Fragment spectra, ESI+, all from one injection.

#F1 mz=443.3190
72.0810 12 C4H10N+
84.0806 2
86.0957 40 C5H12N+
87.0996 2
120.0790 4
129.0996 5
132.0997 8 C6H14NO2+
136.0741 4
171.1469 23 C9H19N2O+
172.1497 2
185.1625 100 C10H21N2O+
186.1652 12
199.1420 8 C10H19N2O2+
213.1576 57 C11H21N2O2+
214.1604 7
231.1676 29 C11H23N2O3+
232.1718 4
312.2234 4
-> Likely formula C22H42N4O5 ([M+H]+, ion C22H43N4O5+). Estimated probability 0.89. Retention 213 s.

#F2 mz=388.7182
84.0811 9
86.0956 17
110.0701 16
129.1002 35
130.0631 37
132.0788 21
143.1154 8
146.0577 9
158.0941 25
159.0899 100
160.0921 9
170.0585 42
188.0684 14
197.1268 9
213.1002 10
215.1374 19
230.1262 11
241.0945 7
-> Small ions: 159.0899 C10H11N2+, 86.0956 C5H12N+, 84.0811 C5H10N+. Retention 213 s.

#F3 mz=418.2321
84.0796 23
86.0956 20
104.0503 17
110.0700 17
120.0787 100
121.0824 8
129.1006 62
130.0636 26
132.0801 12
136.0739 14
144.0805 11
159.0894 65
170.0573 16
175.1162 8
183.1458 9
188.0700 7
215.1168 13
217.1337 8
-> Small ions: 144.0805 C10H10N+, 132.0801 C9H10N+, 130.0636 C9H8N+, 86.0956 C5H12N+, 84.0796 C5H10N+. Retention 213 s.

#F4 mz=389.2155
86.0956 15 C5H12N+
129.1006 3
130.0635 30 C9H8N+
132.0789 24 C9H10N+
142.0640 6 C10H8N+
144.0782 4
158.0943 22 C11H12N+
159.0899 100 C10H11N2+
160.0924 12
170.0579 42 C11H8NO+
171.0605 5
185.1053 6 C12H13N2+
187.0842 5 C11H11N2O+
199.1784 5 C11H23N2O+
202.0841 7 C12H12NO2+
213.0995 10 C13H13N2O+
230.1263 7 C13H16N3O+
241.0956 4 C14H13N2O2+
-> [M+H]+ of C20H28N4O4; a weak lead is CC(C)CC(NC(=O)C(C)NC(=O)C(N)Cc1c[nH]c2ccccc12)C(=O)O or something close to it. Estimated probability 0.52. Retention 214 s.
Possible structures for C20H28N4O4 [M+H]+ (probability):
- CC(C)CC(NC(=O)C(C)NC(=O)C(N)Cc1c[nH]c2ccccc12)C(=O)O (0.15)
- CCC(C)C(NC(=O)C(C)NC(=O)C(N)Cc1c[nH]c2ccccc12)C(=O)O (0.08)
- not listed (0.77)

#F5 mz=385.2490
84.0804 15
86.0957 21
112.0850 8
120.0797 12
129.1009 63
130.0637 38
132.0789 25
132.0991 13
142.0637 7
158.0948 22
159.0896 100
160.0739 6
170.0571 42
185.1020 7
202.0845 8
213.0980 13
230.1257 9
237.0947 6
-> Small ions: 158.0948 C11H12N+, 142.0637 C10H8N+, 130.0637 C9H8N+, 86.0957 C5H12N+, 84.0804 C5H10N+. Retention 215 s.

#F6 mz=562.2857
86.0955 21 C5H12N+
104.0514 14 C4H10NS+
120.0787 13
129.1007 8
157.1318 75 C8H17N2O+
158.1343 7
171.0746 31 C7H11N2O3+
185.1265 49 C9H17N2O2+
186.1288 6
219.0769 52
220.0802 6
228.1690 5 C11H22N3O2+
229.1151 17 C10H17N2O4+
247.0716 18
263.1392 18
300.1523 100
301.1562 15
355.1933 6 C16H27N4O5+
-> Best ion formula, uncertain: C24H44N5O8S+. Estimated probability 0.52. Retention 215 s.
Possible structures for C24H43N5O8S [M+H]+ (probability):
- CSCCC(NC(=O)C(CC(C)C)NC(=O)C(CC(=O)O)NC(=O)C(CC(C)C)NC(=O)C(C)N)C(=O)O (in silico) (0.11)
- not listed (0.89)

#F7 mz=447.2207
86.0962 13 C5H12N+
120.0800 15
129.1008 11
130.0633 37 C9H8N+
132.0793 21 C9H10N+
136.0731 12
159.0900 100 C10H11N2+
160.0930 13
170.0578 61 C11H8NO+
171.0609 10
197.1260 11 C10H17N2O2+
216.0990 38 C13H14NO2+
225.0992 11 C14H13N2O+
243.1111 9 C14H15N2O2+
243.1308 15 C11H19N2O4+
271.1028 9
288.1315 10 C15H18N3O3+
299.0995 8 C16H15N2O4+
-> Likely formula C22H30N4O6 ([M+H]+, ion C22H31N4O6+). Likely class: Polypeptides. Estimated probability 0.99. Retention 216 s.
Possible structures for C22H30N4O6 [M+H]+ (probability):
- CC(C)CC(NC(=O)C(CCC(=O)O)NC(=O)C(N)Cc1c[nH]c2ccccc12)C(=O)O (0.13)
- CCC(C)C(NC(=O)C(CCC(=O)O)NC(=O)C(N)Cc1c[nH]c2ccccc12)C(=O)O (0.07)
- not listed (0.80)

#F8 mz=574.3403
86.0957 36 C5H12N+
110.0700 39 C5H8N3+
120.0784 20
129.1000 30
132.1010 24 C6H14NO2+
166.0845 21 C9H12NO2+
185.1263 23 C9H17N2O2+
199.1765 27
201.1214 100 C9H17N2O3+
226.1166 28 C10H16N3O3+
229.1154 75 C10H17N2O4+
233.1461 28
237.1284 35
252.1073 27
331.7160 22
351.1755 30
365.1891 23 C15H29N2O8+
464.2605 22
-> Best ion formula, uncertain: C26H48N5O9+. Estimated probability 0.54. Retention 219 s.
Possible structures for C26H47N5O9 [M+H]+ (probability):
- CCC(C)C(NC(=O)C(CC(C)C)NC(=O)C(N)CC(=O)O)C(=O)NC(CC(=O)O)C(=O)NC(CO)CC(C)C (0.05)
- CC(C)CC(N)C(=O)NC(CCC(=O)O)C(=O)NC(CO)C(=O)NC(CC(C)C)C(=O)NC(CC(C)C)C(=O)O (0.05)
- CCC(C)C(NC(=O)C(CC(C)C)NC(=O)C(NC(=O)C(N)CCCCNC(=O)CCC(=O)O)C(C)O)C(=O)O (in silico) (0.04)
- not listed (0.86)

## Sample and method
Organism: Mus musculus
Mass spectrometer: impact
Study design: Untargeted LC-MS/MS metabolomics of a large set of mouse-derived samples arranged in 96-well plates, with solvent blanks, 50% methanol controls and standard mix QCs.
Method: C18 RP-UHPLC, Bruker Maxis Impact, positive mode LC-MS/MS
